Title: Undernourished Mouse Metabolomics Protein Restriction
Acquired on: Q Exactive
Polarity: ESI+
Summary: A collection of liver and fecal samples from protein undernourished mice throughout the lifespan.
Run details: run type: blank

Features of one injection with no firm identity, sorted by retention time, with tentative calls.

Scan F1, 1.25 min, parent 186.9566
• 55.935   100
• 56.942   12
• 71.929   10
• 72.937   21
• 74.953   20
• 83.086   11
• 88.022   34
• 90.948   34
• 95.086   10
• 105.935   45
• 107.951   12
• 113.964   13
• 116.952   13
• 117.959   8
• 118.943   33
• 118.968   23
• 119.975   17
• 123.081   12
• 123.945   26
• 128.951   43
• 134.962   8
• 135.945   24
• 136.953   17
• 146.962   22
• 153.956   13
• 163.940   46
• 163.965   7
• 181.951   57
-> Likely inorganic or metal-containing ion. (p = 0.80)

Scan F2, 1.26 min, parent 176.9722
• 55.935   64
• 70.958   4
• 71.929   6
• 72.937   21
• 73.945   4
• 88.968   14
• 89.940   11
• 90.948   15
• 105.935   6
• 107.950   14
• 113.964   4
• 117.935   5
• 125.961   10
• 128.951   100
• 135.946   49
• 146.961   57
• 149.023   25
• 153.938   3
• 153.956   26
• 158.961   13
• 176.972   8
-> Likely inorganic or metal-containing ion. (p = 0.80)

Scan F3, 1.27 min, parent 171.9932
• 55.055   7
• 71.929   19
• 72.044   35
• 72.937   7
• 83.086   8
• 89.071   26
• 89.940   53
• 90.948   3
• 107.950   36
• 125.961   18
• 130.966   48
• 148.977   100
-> Likely inorganic or metal-containing ion. (p = 0.80)

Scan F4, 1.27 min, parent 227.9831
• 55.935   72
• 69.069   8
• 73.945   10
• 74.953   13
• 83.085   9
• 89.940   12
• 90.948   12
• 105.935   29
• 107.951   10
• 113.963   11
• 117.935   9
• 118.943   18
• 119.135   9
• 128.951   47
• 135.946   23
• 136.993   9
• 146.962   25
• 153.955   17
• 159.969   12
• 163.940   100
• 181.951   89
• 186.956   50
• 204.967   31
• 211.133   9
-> Likely inorganic or metal-containing ion. (p = 0.80)

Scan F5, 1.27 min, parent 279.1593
• 57.070   6 [C4H9+]
• 121.028   3
• 149.024   100 [C8H5O3+]
• 173.052   6
• 201.046   30
• 205.086   4 [C12H13O3+ (C4H10O lost)]
• 219.057   39
-> C16H23O4+; most likely C16H22O4 as [M+H]+. No structure assigned. Class: Benzene and substituted derivatives. A better scan would help confirm this. (p = 0.84).
Chance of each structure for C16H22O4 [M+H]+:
0.35 Dibutyl phthalate, CCCCOC(=O)c1ccccc1C(=O)OCCCC
0.14 O=C1CCC2(CC1)OOC1(O2)C2CC3CC(C2)CC1C3
0.11 Diisobutyl phthalate, CC(C)COC(=O)c1ccccc1C(=O)OCC(C)C
0.05 Octyl hydrogen phthalate, CCCCCCCCOC(=O)c1ccccc1C(=O)O
0.35 none of these

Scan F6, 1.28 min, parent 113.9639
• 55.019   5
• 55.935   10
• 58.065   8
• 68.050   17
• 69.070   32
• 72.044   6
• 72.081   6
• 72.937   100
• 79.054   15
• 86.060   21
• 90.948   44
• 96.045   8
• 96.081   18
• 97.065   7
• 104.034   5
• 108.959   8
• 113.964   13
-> Likely iron adduct ion: FeC2H4NO+. (p = 0.97)

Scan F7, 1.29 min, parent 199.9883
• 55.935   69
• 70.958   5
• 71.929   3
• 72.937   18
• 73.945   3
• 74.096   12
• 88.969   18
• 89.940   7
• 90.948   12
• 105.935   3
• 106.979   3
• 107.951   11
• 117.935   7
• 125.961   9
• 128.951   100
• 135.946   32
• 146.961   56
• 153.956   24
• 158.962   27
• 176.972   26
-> Likely inorganic or metal-containing ion. (p = 0.80)

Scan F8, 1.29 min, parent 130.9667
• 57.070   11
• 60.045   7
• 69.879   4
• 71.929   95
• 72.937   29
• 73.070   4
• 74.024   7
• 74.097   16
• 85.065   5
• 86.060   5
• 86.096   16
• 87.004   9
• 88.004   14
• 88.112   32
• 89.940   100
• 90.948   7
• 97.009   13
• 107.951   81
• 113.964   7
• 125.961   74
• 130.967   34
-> Likely inorganic or metal-containing ion. (p = 0.80)

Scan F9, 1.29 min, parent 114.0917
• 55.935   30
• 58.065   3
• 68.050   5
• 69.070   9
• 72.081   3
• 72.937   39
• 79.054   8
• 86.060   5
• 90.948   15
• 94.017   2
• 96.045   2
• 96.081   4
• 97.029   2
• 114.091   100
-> C6H12NO+; most likely C6H11NO as [M+H]+. No structure assigned.

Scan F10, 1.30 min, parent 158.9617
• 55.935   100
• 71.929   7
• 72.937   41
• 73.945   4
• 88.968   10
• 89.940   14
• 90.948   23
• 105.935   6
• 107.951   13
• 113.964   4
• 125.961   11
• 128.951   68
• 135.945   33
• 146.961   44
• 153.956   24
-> Likely inorganic or metal-containing ion. (p = 0.80)

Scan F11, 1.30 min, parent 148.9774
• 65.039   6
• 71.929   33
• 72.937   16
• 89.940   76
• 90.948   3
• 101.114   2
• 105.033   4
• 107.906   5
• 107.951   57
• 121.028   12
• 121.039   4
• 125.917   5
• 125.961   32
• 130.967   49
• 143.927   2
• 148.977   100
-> Likely inorganic or metal-containing ion. (p = 0.80)

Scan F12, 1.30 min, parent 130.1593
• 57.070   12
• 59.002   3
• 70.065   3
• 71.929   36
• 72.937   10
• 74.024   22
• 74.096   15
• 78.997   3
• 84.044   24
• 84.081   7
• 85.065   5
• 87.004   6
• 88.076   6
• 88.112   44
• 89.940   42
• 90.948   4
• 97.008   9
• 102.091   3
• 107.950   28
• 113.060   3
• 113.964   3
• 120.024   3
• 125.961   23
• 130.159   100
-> The ion is C8H20N+.

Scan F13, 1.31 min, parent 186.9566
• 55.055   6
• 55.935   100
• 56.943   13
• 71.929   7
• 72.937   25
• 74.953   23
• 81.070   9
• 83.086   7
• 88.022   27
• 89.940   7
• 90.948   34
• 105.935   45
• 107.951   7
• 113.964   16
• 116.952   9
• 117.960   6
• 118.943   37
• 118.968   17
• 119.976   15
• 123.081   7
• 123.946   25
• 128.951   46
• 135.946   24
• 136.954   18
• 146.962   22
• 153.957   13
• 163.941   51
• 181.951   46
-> Likely inorganic or metal-containing ion. (p = 0.80)

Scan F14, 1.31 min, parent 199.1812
• 55.055   14 [C4H7+]
• 55.935   25
• 57.070   6 [C4H9+]
• 69.070   22 [C5H9+]
• 71.049   7 [C4H7O+]
• 72.045   10 [C3H6NO+]
• 72.938   6
• 74.097   100 [C4H12N+]
• 80.948   8
• 81.070   9 [C6H9+]
• 83.086   15 [C6H11+]
• 84.950   5
• 90.948   5
• 93.070   9 [C7H9+]
• 95.086   8 [C7H11+]
• 100.076   31 [C5H10NO+ (C6H13N lost)]
• 107.951   8
• 111.080   6 [C7H11O+ (C4H12N2 lost)]
• 111.117   12 [C8H15+ (C3H8N2O lost)]
• 121.102   6 [C9H13+ (C2H10N2O lost)]
• 125.002   8
• 128.951   49
• 135.946   15
• 146.962   33
• 153.956   12
• 158.962   15
• 176.972   15
• 199.181   48 [precursor]
-> C11H23N2O+; most likely C11H22N2O as [M+H]+. No structure assigned. Class: Organic carbonic acids and derivatives. (p = 0.89).
Chance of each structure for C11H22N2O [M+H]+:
0.45 3-cyclohexyl-1,1-diethylurea, CCN(CC)C(=O)NC1CCCCC1
0.55 none of these

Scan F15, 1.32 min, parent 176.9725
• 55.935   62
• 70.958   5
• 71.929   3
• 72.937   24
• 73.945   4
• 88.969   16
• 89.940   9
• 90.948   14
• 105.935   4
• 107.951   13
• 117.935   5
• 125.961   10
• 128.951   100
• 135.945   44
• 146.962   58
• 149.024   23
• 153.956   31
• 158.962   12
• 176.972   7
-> Likely inorganic or metal-containing ion. (p = 0.80)

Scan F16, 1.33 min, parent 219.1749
• 108.983   4
• 119.085   5 [C9H11+]
• 128.951   6
• 162.935   5
• 196.933   12
• 203.143   23 [C14H19O+ (CH4 lost)]
• 219.175   100 [precursor]
-> Ion formula probably C15H23O+. (p = 0.80)

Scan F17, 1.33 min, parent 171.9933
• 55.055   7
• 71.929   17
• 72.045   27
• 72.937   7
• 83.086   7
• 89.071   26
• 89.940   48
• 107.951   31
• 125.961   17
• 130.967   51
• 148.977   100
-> Likely inorganic or metal-containing ion. (p = 0.80)

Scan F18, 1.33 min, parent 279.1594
• 57.070   6 [C4H9+]
• 121.028   4 [C7H5O2+]
• 149.024   100 [C8H5O3+]
• 173.052   3
• 201.047   25
• 219.057   38
-> Likely Dibutyl phthalate, CCCCOC(=O)c1ccccc1C(=O)OCCCC or a close isomer (C16H22O4, [M+H]+). Class: Benzene and substituted derivatives. (p = 0.81).
Chance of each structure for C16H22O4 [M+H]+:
0.81 Dibutyl phthalate, CCCCOC(=O)c1ccccc1C(=O)OCCCC
0.06 Diisobutyl phthalate, CC(C)COC(=O)c1ccccc1C(=O)OCC(C)C
0.13 none of these

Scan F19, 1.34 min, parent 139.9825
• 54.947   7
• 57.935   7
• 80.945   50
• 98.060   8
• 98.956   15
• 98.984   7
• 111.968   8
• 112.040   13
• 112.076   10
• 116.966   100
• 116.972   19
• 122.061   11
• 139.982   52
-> Likely inorganic or metal-containing ion. (p = 0.80)
